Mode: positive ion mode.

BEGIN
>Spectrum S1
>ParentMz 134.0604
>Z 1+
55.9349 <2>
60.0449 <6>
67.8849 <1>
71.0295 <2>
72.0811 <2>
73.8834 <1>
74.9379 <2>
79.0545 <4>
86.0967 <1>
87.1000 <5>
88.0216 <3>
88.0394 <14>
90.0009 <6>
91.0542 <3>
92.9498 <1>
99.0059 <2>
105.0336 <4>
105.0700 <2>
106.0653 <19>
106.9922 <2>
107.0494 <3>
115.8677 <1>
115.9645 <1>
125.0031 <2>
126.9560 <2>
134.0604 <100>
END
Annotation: Likely formula C8H7NO ([M+H]+, ion C8H8NO+). It comes off at 3.2 min.

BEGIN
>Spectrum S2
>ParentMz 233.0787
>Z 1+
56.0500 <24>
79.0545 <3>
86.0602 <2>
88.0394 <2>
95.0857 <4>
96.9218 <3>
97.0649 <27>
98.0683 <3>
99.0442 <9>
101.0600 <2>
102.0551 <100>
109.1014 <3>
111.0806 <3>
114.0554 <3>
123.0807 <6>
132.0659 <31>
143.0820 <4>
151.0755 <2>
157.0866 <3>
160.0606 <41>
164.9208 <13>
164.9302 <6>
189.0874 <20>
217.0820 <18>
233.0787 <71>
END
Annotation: Ion formula C11H14NaO4+; adduct and structure open. This ion alone may not settle the call. Much of the strong signal is not assigned to this ion. It comes off at 3.2 min.

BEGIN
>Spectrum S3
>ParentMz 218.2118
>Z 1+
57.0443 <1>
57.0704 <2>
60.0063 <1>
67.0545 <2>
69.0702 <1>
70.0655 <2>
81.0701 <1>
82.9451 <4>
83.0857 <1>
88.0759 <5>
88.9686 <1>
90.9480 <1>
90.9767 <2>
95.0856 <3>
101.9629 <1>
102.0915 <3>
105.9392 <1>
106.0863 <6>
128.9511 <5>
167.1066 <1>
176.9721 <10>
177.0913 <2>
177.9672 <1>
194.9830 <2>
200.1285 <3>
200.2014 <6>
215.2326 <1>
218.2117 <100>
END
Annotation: Ion formula C12H28NO2+; adduct and structure open. It comes off at 3.1 min.

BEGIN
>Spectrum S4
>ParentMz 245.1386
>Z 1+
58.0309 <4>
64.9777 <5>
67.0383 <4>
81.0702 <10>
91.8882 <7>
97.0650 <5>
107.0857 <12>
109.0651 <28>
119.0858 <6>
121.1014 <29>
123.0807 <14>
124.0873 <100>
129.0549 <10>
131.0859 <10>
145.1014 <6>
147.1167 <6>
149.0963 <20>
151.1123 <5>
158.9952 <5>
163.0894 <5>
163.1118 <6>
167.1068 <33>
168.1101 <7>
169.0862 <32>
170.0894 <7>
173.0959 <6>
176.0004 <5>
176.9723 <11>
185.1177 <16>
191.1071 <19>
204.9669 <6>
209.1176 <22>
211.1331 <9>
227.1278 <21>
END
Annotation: Likely formula C12H20O5 ([M+H]+, ion C12H21O5+). Estimated probability 0.73. It comes off at 3.1 min.
Peaks:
  227.1278 C12H19O4+
  209.1176 C12H17O3+
  191.1071 C12H15O2+
  185.1177 C10H17O3+
  173.0959 C12H13O+
  169.0862 C9H13O3+
  167.1068 C10H15O2+
  163.1118 C11H15O+
  151.1123 C10H15O+
  149.0963 C10H13O+
  147.1167 C11H15+
  145.1014 C11H13+
  131.0859 C10H11+
  129.0549 C6H9O3+
  123.0807 C8H11O+
  121.1014 C9H13+
  119.0858 C9H11+
  109.0651 C7H9O+
  107.0857 C8H11+
  97.0650 C6H9O+
  81.0702 C6H9+

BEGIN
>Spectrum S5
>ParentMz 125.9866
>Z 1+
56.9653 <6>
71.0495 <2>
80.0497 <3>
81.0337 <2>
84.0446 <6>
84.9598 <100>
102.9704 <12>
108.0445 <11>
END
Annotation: Likely calcium adduct ion: CaC3H4NO2+. Estimated probability 0.65. It comes off at 3.1 min.

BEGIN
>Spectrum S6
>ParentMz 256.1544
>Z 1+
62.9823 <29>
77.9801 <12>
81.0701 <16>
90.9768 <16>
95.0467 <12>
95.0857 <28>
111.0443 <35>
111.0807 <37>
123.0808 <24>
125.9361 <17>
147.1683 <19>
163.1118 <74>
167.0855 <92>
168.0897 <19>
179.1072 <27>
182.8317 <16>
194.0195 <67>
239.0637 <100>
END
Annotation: Likely formula C13H18O4 ([M+NH4]+, ion C13H22NO4+). Likely class: Benzene and substituted derivatives. This scan alone may not settle the call. Estimated probability 0.91. It comes off at 3.2 min.
Peaks:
  179.1072 C11H15O2+
  167.0855 C13H11+
  163.1118 C11H15O+
  123.0808 C8H11O+
  111.0807 C7H11O+
  111.0443 C6H7O2+
  95.0857 C7H11+
  81.0701 C6H9+
Chance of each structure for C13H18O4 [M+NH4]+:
  0.20 2-(2-ethoxyethoxy)ethyl benzoate, CCOCCOCCOC(=O)c1ccccc1
  0.80 not listed

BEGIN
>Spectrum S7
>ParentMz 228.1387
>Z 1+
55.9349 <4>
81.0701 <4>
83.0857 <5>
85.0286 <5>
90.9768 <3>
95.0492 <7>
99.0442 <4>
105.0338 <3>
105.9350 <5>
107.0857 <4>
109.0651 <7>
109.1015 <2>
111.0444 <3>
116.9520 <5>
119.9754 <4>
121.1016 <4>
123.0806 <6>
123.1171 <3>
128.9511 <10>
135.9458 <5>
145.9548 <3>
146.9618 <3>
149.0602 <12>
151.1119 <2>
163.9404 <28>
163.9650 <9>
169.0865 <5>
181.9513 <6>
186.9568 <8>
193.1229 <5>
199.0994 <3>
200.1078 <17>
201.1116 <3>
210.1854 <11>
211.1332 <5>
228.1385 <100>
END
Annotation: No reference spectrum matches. Formula: undetermined. Neutral losses: C2H4 to 200.1078. Fragments with one fitting formula: 123.0806 C8H11O+, 121.1016 C9H13+, 109.1015 C8H13+, 109.0651 C7H9O+, 107.0857 C8H11+, 95.0492 C6H7O+, 83.0857 C6H11+, 81.0701 C6H9+. It comes off at 3.2 min.

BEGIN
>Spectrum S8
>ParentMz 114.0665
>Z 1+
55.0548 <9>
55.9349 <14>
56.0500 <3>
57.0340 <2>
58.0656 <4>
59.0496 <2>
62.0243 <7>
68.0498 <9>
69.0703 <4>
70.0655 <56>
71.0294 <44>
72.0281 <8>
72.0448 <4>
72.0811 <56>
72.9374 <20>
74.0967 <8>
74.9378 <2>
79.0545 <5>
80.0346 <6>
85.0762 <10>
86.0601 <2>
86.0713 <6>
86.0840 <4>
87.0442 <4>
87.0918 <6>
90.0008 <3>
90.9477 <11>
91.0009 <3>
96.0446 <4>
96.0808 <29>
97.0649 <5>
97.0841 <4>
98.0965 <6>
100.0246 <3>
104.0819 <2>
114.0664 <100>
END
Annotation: Ion formula probably C4H8N3O+. It comes off at 3.2 min.

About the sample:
Source: Homo sapiens
Acquired on: Q Exactive
Study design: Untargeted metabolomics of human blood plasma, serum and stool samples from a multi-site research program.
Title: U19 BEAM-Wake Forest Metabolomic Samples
